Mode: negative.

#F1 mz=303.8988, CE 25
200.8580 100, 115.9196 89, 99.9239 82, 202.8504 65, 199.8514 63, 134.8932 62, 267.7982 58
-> Reads as inorganic or metal-containing ion. Estimated probability 0.80. RT = 42 s

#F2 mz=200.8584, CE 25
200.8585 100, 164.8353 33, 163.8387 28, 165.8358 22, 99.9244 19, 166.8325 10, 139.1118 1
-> Reads as inorganic or metal-containing ion. Estimated probability 0.80. The spectrum may be mixed. RT = 43 s

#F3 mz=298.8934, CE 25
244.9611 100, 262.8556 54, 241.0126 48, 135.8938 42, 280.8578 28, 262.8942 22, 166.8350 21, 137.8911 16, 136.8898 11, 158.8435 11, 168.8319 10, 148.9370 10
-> Reads as inorganic or metal-containing ion. Estimated probability 0.65. The spectrum may be mixed. RT = 44 s

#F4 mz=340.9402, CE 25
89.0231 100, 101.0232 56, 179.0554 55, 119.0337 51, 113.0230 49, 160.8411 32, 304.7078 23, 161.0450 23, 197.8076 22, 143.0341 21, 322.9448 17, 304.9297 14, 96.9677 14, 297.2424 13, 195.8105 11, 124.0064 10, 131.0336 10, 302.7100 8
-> Reads as inorganic or metal-containing ion. A better scan would help confirm this. Estimated probability 0.78. RT = 44 s

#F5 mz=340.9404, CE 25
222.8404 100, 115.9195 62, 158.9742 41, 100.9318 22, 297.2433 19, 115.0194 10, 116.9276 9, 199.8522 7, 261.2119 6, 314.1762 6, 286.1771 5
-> Reads as inorganic or metal-containing ion. Estimated probability 0.80. RT = 52 s

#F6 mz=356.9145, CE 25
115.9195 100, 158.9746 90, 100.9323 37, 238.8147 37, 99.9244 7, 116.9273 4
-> Reads as inorganic or metal-containing ion. Estimated probability 0.80. RT = 52 s

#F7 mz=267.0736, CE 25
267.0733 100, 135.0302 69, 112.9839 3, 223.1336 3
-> Ion formula probably C10H11N4O5-. Estimated probability 0.55. RT = 54 s.
Structure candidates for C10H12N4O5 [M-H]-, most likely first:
Inosine, O=c1nc[nH]c2c1ncn2C1OC(CO)C(O)C1O (0.38)
Allopurinol riboside, OCC1OC(n2ncc3c(O)ncnc32)C(O)C1O (0.04)
none of these (0.58)
Peaks:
m/z 267.0733 C10H11N4O5- (precursor)
m/z 135.0302 C4H7O5-

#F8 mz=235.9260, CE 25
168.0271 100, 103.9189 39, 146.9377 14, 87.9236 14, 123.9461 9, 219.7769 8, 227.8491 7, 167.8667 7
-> Reads as inorganic or metal-containing ion. Estimated probability 0.80. RT = 54 s

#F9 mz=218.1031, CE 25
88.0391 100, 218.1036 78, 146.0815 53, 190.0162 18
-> Ion formula probably C9H16NO5-. RT = 55 s

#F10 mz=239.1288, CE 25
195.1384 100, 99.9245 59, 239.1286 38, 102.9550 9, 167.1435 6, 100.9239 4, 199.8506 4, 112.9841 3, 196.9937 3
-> Ion C13H19O4-, likely [M-H]- of C13H20O4; structure open. Estimated probability 0.85. The spectrum may be mixed. RT = 56 s.
Structure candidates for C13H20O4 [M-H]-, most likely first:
2-heptyl-4-methyl-5-oxo-2H-furan-3-carboxylic acid, CCCCCCCC1OC(=O)C(C)=C1C(=O)O (0.34)
4-heptyl-3,3a,4,6a-tetrahydrofuro[2,3-c]furan-2,6-dione, CCCCCCCC1OC(=O)C2OC(=O)CC12 (0.08)
C=C1C(=O)OC(CCCCCC)C1(C)C(=O)O (0.03)
none of these (0.55)
Peaks:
m/z 239.1286 C13H19O4- (precursor)
m/z 195.1384 C12H19O2-
m/z 167.1435 C11H19O-

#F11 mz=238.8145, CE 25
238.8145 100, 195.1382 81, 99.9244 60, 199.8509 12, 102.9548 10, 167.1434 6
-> Reads as inorganic or metal-containing ion. A better scan would help confirm this. Estimated probability 0.78. The spectrum may be mixed. RT = 56 s

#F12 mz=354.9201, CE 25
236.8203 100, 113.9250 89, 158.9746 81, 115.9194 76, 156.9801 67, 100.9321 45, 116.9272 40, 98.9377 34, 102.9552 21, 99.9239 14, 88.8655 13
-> Reads as inorganic or metal-containing ion. Estimated probability 0.80. RT = 58 s

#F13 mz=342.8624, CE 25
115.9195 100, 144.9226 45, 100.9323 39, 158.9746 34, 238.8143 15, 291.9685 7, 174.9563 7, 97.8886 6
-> Reads as inorganic or metal-containing ion. Estimated probability 0.80. RT = 58 s

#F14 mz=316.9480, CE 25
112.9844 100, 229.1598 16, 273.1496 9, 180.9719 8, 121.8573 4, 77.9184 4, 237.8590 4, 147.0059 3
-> Reads as inorganic or metal-containing ion. Estimated probability 0.80. RT = 58 s

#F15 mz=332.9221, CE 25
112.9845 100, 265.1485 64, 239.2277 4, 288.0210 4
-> Reads as inorganic or metal-containing ion. A better scan would help confirm this. Estimated probability 0.78. RT = 59 s

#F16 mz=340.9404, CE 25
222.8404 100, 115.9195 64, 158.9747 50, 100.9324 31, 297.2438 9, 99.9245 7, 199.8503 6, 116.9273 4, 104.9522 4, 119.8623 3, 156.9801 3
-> Reads as inorganic or metal-containing ion. Estimated probability 0.80. RT = 59 s

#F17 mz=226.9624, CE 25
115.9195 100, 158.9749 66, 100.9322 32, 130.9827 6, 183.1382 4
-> Reads as inorganic or metal-containing ion. Estimated probability 0.80. RT = 60 s

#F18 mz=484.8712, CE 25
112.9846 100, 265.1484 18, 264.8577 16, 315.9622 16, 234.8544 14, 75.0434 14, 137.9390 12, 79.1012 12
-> Reads as inorganic or metal-containing ion. Estimated probability 0.65. RT = 61 s

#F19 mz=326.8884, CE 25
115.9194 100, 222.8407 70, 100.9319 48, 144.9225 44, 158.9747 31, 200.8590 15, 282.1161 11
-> Reads as inorganic or metal-containing ion. Estimated probability 0.80. RT = 65 s

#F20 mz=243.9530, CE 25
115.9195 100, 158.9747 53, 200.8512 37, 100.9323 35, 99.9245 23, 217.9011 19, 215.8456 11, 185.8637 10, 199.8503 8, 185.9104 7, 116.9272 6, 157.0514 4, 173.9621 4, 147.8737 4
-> Reads as inorganic or metal-containing ion. Estimated probability 0.80. RT = 66 s

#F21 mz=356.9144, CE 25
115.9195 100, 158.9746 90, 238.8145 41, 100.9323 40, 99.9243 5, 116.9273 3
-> Reads as inorganic or metal-containing ion. Estimated probability 0.80. RT = 67 s

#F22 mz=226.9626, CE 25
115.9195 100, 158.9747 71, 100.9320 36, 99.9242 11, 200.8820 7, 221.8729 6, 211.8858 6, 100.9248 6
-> Reads as inorganic or metal-containing ion. Estimated probability 0.80. RT = 67 s

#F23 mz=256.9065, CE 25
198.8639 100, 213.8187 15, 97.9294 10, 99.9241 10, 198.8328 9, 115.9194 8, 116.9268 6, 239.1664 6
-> Reads as inorganic or metal-containing ion. A better scan would help confirm this. Estimated probability 0.78. RT = 68 s

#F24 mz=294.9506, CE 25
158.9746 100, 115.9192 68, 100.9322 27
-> Reads as inorganic or metal-containing ion. A better scan would help confirm this. Estimated probability 0.78. RT = 68 s

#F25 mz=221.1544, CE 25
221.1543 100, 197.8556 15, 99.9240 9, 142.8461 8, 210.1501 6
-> The ion is C14H21O2-. Possibly formed in the source. RT = 68 s

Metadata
Source: Homo sapiens
Instrument: Thermo Q Exactive Orbitrap
Run details: blank injection
Study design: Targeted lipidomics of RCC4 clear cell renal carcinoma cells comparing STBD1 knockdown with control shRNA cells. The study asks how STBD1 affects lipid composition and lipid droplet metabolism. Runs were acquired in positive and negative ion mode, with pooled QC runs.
Medium: DMEM with 10% fetal bovine serum
Method: negative ion mode
Strain: RCC4
Material: renal cancer cells
Genotype: control shRNA (shNC)
Extract: methanol-chloroform lipid extraction
Project: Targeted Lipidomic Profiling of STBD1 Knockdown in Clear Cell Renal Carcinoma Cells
